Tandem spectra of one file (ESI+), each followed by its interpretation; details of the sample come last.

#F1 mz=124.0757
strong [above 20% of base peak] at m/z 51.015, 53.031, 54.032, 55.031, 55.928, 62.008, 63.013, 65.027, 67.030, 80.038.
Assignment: Ion formula C7H10NO+; adduct and structure open. This scan alone may not settle the call. Some main peaks are unassigned, so the spectrum may be mixed. Observed at 0.5 min.

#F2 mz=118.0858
strong [above 20% of base peak] at m/z 58.064 [C3H8N+].
weak [below 20%] at m/z 51.008, 53.000 [C3HO+], 55.933, 59.068, 62.014, 68.025.
Assignment: Tentative composition C5H12NO2+. Observed at 0.5 min.

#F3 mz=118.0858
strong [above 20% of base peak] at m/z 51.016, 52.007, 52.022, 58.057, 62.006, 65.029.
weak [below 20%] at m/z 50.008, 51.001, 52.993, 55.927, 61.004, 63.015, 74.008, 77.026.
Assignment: Tentative composition C5H12NO2+. Some main peaks are unassigned, so the spectrum may be mixed. Observed at 0.5 min.

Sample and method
Source: Antarctic bacteria
Mass spectrometer: Agilent QTOF
Medium: M2
Treatment: lipopolysaccharide (LPS)
Data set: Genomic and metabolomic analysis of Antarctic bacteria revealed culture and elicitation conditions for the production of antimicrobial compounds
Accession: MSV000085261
